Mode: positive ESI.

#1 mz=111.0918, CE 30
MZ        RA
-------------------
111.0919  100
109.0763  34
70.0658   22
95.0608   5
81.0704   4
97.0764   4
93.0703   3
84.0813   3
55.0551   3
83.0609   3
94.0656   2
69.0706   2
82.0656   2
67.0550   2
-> Main product ions: 97.0764 C5H9N2+, 95.0608 C5H7N2+, 70.0658 C4H8N+. Composition C6H11N2+; not identified further. Elutes at 13.2 min.

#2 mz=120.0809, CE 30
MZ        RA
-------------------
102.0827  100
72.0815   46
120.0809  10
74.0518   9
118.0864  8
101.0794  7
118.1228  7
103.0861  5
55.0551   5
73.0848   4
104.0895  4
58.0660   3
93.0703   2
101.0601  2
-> Composition C8H10N+; not identified further. Possibly formed in the source. Much of the strong signal is not assigned to this ion. Elutes at 13.3 min.

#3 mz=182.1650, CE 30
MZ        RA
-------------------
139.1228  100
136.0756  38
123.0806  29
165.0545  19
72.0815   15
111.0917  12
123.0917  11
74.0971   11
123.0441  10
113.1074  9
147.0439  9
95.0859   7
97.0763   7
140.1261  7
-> Losses from the precursor: C3H9N to 123.0917. Main product ions: 139.1228 C8H15N2+, 111.0917 C6H11N2+, 72.0815 C4H10N+. C10H20N3+; most likely C10H19N3 as [M+H]+. No structure assigned. Elutes at 13.4 min.

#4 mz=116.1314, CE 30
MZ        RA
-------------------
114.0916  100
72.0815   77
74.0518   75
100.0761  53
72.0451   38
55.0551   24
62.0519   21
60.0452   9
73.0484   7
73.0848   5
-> Fragments with one fitting formula: 72.0815 C4H10N+. No formula scored well. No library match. The spectrum may be mixed. Elutes at 13.0 min.

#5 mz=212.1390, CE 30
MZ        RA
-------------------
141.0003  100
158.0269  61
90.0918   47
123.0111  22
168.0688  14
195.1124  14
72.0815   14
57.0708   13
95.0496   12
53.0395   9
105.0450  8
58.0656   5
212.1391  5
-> Tentative composition C10H18N3O2+. The spectrum may be mixed. Elutes at 13.6 min.

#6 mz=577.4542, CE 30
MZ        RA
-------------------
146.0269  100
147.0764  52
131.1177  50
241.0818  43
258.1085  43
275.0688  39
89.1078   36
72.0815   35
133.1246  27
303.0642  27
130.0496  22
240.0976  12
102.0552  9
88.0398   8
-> Fragments with one fitting formula: 147.0764 C5H11N2O3+, 130.0496 C5H8NO3+, 102.0552 C4H8NO2+, 89.1078 C4H13N2+, 88.0398 C3H6NO2+, 72.0815 C4H10N+. No formula scored well. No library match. Elutes at 12.9 min.

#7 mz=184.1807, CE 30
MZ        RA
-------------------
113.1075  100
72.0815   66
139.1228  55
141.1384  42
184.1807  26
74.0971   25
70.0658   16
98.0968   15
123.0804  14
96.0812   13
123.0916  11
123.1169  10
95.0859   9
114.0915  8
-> Losses from the precursor: C2H7N to 139.1228. Peaks explained: 141.1384 C8H17N2+, 139.1228 C8H15N2+, 113.1075 C6H13N2+, 72.0815 C4H10N+. C10H22N3+; most likely C10H21N3 as [M+H]+. No structure assigned. Elutes at 13.6 min.

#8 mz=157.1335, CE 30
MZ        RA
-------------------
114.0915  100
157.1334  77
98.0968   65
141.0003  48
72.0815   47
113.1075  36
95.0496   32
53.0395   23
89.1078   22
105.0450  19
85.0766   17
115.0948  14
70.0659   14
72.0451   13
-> Fragments with one fitting formula: 114.0915 C6H12NO+, 113.1075 C6H13N2+, 98.0968 C6H12N+, 89.1078 C4H13N2+, 85.0766 C4H9N2+, 72.0815 C4H10N+, 72.0451 C3H6NO+, 70.0659 C4H8N+. No formula scored well. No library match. Elutes at 13.1 min.

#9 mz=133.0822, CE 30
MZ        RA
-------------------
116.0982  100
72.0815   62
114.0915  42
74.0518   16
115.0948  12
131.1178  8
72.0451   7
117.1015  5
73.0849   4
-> No formula scored well. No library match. The spectrum may be mixed. Elutes at 13.1 min.

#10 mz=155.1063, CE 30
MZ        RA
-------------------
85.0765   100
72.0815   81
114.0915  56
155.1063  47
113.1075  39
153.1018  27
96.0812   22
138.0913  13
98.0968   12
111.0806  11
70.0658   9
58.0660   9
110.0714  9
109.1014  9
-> Fragments: 111.0806 C7H11O+, 109.1014 C8H13+. C9H15O2+; most likely C9H14O2 as [M+H]+. No structure assigned. Much of the strong signal is not assigned to this ion. Elutes at 12.9 min.

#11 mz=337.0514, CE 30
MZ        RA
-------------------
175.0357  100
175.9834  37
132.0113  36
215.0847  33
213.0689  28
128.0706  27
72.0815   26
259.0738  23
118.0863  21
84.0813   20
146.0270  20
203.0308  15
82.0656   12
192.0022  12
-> Fragments with one fitting formula: 128.0706 C6H10NO2+, 118.0863 C5H12NO2+, 84.0813 C5H10N+, 82.0656 C5H8N+, 72.0815 C4H10N+. Commonly read as 84.0813 (lysine or pipecolate immonium), though other structures fit. Ranked ion formulas (unconfirmed): C11H17N2O6S2+ 0.09. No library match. Elutes at 13.5 min.

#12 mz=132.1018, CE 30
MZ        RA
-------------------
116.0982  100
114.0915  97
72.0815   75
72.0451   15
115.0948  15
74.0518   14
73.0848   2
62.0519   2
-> Losses from the precursor: H2O to 114.0915, C2H4O2 to 72.0815. Fragments: 114.0915 C6H12NO+, 72.0815 C4H10N+. C6H14NO2+; most likely C6H13NO2 as [M+H]+. No structure assigned. The spectrum may be mixed. Elutes at 12.9 min.

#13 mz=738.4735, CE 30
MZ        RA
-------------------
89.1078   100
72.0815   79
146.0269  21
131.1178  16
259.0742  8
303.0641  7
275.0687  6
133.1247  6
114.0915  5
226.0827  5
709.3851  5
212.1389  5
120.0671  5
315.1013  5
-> Fragments with one fitting formula: 131.1178 C6H15N2O+, 114.0915 C6H12NO+, 89.1078 C4H13N2+, 72.0815 C4H10N+. No formula scored well. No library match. Elutes at 12.9 min.

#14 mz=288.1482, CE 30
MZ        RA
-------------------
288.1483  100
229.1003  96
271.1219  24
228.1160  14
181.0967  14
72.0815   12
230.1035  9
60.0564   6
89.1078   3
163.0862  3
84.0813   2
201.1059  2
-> Losses from the precursor: NH3 to 271.1219. Peaks explained: 271.1219 C11H19N4O2S+, 229.1003 C10H17N2O2S+, 228.1160 C10H18N3OS+, 181.0967 C9H13N2O2+, 72.0815 C4H10N+. C11H22N5O2S+; most likely C11H21N5O2S as [M+H]+. No structure assigned. Elutes at 13.5 min.
Ranked candidates for C11H21N5O2S [M+H]+: CSCCC1NC(=O)C(CCCNC(=N)N)NC1=O (in silico) 0.20; none of these 0.80

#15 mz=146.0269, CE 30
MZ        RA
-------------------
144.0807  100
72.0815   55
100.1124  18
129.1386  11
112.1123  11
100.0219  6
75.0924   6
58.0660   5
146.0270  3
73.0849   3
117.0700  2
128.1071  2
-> Fragments: 100.0219 C4H6NS+, 58.0660 C3H8N+. Tentative composition C5H8NO2S+. Much of the strong signal is not assigned to this ion. The spectrum may be mixed. Elutes at 13.7 min.

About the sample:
Organism: Mus musculus gut microbiota
MS platform: Thermo Q Exactive Orbitrap
Study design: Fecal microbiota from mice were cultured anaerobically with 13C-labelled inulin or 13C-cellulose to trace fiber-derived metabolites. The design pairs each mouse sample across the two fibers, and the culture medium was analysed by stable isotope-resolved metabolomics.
Time: 24 h
Treatment: 13C-cellulose
Dose: 4 g/L
Method: HILIC positive mode
Material: culture medium of fecal microbiota
Study: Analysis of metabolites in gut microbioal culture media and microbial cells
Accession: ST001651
